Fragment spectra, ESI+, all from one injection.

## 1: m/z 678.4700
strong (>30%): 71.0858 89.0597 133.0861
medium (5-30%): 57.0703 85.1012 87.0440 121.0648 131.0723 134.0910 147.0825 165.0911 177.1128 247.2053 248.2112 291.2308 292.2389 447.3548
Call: Fragments with one fitting formula: 89.0597 C4H9O2+, 87.0440 C4H7O2+, 85.1012 C6H13+, 71.0858 C5H11+, 57.0703 C4H9+. Commonly read as 89.0597 (polyethylene glycol unit), though other structures fit. No formula scored well. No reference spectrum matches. Retention time: 326 s.

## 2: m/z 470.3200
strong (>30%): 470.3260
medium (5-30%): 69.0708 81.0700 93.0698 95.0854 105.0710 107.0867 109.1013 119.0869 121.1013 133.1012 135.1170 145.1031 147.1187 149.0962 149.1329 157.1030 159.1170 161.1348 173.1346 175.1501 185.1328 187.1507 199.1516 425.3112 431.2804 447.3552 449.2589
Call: Fragments with one fitting formula: 159.1170 C12H15+, 149.1329 C11H17+, 135.1170 C10H15+, 133.1012 C10H13+, 121.1013 C9H13+, 109.1013 C8H13+, 105.0710 C8H9+, 95.0854 C7H11+, 93.0698 C7H9+, 81.0700 C6H9+, 69.0708 C5H9+. No formula scored well. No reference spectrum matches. Retention time: 275 s.

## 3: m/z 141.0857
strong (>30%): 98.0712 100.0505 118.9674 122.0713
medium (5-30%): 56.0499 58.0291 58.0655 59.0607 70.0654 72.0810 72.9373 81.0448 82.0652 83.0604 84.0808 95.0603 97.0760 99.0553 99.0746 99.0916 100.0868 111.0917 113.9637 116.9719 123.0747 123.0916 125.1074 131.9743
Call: Fragments with one fitting formula: 72.0810 C4H10N+. No formula scored well. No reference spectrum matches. Retention time: 409 s.

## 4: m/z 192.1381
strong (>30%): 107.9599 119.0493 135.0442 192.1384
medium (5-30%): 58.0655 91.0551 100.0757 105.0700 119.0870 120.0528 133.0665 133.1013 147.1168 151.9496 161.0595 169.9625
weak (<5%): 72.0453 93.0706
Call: [M+H]+ of C12H17NO, probably DEET, CCN(CC)C(=O)c1cccc(C)c1. Likely class: Benzene and substituted derivatives. (p = 0.84). Retention time: 237 s.
Structure candidates for C12H17NO [M+H]+, most likely first: DEET, CCN(CC)C(=O)c1cccc(C)c1: 0.84; N,N-diethyl-4-methylbenzamide, CCN(CC)C(=O)c1ccc(C)cc1: 0.03; other: 0.13
Assigned peaks: m/z 192.1384 C12H18NO+ precursor; m/z 147.1168 C11H15+ (CH3NO lost); m/z 133.1013 C10H13+ (C2H5NO lost); m/z 119.0493 C8H7O+ (piece *C(=O)c1cccc(C)c1); m/z 105.0700 C8H9+ (C4H9NO lost); m/z 100.0757 C5H10NO+ (piece *C(=O)N(CC)CC); m/z 93.0706 C7H9+ (piece *c1cccc(C)c1); m/z 91.0551 C7H7+ (piece *c1cccc(C)c1); m/z 72.0453 C3H6NO+; m/z 58.0655 C3H8N+

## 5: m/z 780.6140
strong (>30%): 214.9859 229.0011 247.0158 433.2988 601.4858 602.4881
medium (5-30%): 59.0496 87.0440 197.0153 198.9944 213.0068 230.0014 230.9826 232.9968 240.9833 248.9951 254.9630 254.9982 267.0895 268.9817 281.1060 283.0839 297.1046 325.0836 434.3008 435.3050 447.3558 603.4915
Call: Fragments with one fitting formula: 87.0440 C4H7O2+, 59.0496 C3H7O+. No formula scored well. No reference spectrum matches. Retention time: 393 s.

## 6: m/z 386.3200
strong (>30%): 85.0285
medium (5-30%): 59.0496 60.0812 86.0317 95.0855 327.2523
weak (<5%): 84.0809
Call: Fragments with one fitting formula: 95.0855 C7H11+, 85.0285 C4H5O2+, 60.0812 C3H10N+, 59.0496 C3H7O+. Commonly read as 85.0285 (the acylcarnitine marker), though other structures fit. No formula scored well. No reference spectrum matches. Retention time: 309 s.

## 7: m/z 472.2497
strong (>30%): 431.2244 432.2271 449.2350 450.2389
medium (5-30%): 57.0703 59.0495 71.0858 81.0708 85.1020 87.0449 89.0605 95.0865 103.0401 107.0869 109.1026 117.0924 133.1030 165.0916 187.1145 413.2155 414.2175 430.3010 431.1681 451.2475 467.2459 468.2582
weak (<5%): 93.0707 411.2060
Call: Fragments with one fitting formula: 95.0865 C7H11+, 89.0605 C4H9O2+, 87.0449 C4H7O2+, 85.1020 C6H13+, 81.0708 C6H9+, 71.0858 C5H11+, 59.0495 C3H7O+, 57.0703 C4H9+. No formula scored well. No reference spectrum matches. Retention time: 326 s.

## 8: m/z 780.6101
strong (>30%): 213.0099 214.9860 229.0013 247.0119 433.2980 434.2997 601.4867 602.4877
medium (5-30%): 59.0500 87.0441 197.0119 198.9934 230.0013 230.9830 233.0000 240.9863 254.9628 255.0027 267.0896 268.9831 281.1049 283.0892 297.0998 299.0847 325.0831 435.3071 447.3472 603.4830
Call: Fragments with one fitting formula: 87.0441 C4H7O2+, 59.0500 C3H7O+. No formula scored well. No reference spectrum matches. Retention time: 347 s.

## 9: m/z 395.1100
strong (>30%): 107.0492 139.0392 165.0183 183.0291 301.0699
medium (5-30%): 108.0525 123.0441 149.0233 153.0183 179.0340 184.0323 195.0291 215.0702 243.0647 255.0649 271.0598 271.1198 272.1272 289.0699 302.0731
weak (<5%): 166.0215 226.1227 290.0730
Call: Ion C22H19O7+, likely [M+H]+ of C22H18O7; structure open. Likely class: Diarylheptanoids. (p = 0.99). Retention time: 246 s.
Structure candidates for C22H18O7 [M+H]+, most likely first: O=C1c2c(O)cc(O)c(Cc3ccccc3O)c2OC(c2ccc(O)cc2)C1O (in silico): 0.11; Gericudranin E, O=C1c2c(cc(O)c(Cc3ccc(O)cc3)c2O)OC(c2ccc(O)cc2)C1O: 0.04; O=C1c2c(cc(O)c(Cc3ccccc3O)c2O)OC(c2ccc(O)cc2)C1O (in silico): 0.03; other: 0.82
Assigned peaks: m/z 301.0699 C16H13O6+ (C6H6O lost); m/z 289.0699 C15H13O6+; m/z 271.0598 C15H11O5+; m/z 255.0649 C15H11O4+; m/z 243.0647 C14H11O4+; m/z 215.0702 C13H11O3+; m/z 195.0291 C9H7O5+; m/z 183.0291 C8H7O5+; m/z 179.0340 C9H7O4+; m/z 165.0183 C8H5O4+; m/z 153.0183 C7H5O4+; m/z 149.0233 C8H5O3+; m/z 139.0392 C7H7O3+; m/z 123.0441 C7H7O2+; m/z 107.0492 C7H7O+

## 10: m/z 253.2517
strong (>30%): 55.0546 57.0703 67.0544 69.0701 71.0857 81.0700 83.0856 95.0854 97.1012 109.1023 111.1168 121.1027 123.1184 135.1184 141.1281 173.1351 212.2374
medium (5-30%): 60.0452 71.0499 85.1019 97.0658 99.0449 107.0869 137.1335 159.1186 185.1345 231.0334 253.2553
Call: Ion C17H33O+, likely [M+H]+ of C17H32O; structure open. (p = 0.76). Retention time: 334 s.
Assigned peaks: m/z 253.2553 C17H33O+ precursor; m/z 141.1281 C9H17O+; m/z 137.1335 C10H17+; m/z 111.1168 C8H15+; m/z 97.1012 C7H13+; m/z 97.0658 C6H9O+; m/z 95.0854 C7H11+; m/z 85.1019 C6H13+; m/z 83.0856 C6H11+; m/z 81.0700 C6H9+; m/z 71.0857 C5H11+; m/z 71.0499 C4H7O+; m/z 69.0701 C5H9+; m/z 67.0544 C5H7+; m/z 57.0703 C4H9+; m/z 55.0546 C4H7+

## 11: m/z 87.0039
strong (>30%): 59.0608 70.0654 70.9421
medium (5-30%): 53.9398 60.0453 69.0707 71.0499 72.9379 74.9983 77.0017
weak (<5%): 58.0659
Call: No formula scored well. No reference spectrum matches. Retention time: 324 s.

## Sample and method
Source: Mus musculus
Acquired on: Q Exactive
Sample: method: RPLC positive mode Q Exactive; medium: high-fat diet; treatment: intermittent hypoxia and hypercapnia; genotype: Ldlr knockout; health: obstructive sleep apnea model; time: age 13.5 weeks; material: feces
Project: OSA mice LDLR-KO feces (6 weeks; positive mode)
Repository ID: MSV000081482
